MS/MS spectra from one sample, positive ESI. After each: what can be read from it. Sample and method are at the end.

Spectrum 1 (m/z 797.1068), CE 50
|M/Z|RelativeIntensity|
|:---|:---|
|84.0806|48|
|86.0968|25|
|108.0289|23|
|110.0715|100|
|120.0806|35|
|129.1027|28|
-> Formula: undetermined. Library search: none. Retention 14.1 min.

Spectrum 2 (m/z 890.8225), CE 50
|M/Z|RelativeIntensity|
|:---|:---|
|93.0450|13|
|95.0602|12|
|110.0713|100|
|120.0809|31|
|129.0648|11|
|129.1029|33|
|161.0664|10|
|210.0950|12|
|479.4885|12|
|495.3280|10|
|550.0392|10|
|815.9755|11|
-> Formula: undetermined. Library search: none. The spectrum may be mixed. Retention 13.9 min.

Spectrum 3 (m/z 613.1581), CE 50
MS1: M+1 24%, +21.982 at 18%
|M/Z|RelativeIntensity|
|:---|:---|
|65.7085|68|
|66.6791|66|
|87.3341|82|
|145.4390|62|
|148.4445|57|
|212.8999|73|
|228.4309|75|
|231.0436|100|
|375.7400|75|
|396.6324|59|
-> Ion formula probably C21H34NaO19+. Some main peaks are unassigned, so the spectrum may be mixed. Retention 14.5 min.

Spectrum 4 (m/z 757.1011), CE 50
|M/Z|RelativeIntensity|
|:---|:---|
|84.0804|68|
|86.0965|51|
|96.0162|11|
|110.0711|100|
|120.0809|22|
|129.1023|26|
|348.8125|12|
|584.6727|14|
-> Formula: undetermined. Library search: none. The spectrum may be mixed. Retention 15.3 min.

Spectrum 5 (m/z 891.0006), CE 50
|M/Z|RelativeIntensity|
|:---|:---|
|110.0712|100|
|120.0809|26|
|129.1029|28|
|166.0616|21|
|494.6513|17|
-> Formula: undetermined. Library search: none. Retention 13.8 min.

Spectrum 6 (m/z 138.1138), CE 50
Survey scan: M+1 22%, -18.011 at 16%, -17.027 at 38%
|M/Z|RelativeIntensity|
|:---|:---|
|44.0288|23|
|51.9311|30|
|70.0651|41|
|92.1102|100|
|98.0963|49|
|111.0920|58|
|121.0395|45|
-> Formula: undetermined. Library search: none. Retention 13.8 min.

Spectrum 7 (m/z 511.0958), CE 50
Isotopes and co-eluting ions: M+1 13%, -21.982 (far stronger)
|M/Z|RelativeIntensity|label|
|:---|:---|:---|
|86.0965|84|C5H12N+|
|146.9822|100||
|358.9338|70||
|377.2955|75||
-> Likely Citicoline, C[N+](C)(C)CCOP(=O)(O)OP(=O)([O-])OCC1OC(n2ccc(N)nc2=O)C(O)C1O (C14H26N4O11P2, [M+Na]+). Estimated probability 0.90. Retention 13.6 min.
Ranked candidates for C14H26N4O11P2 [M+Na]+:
- Citicoline, C[N+](C)(C)CCOP(=O)(O)OP(=O)([O-])OCC1OC(n2ccc(N)nc2=O)C(O)C1O, p=0.90
- something else, p=0.10

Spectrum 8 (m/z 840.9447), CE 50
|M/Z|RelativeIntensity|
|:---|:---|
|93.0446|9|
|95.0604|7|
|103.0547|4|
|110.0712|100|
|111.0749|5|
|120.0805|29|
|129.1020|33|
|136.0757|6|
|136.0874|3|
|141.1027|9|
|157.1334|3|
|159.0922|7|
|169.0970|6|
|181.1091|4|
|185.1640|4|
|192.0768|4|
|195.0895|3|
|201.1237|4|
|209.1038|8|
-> Formula: undetermined. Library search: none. The spectrum may be mixed. Retention 15.2 min.

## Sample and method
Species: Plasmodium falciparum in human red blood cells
MS platform: Thermo Orbitrap Exploris 240
Sample: health: infected; material: red blood cells; strain: PfD7-GFP; time: 12 h; dose: 41 µM; chromatography: HILIC; Atlantis Premier BEH Z-HILIC (100 x 2.1mm, 1.7um)
Project: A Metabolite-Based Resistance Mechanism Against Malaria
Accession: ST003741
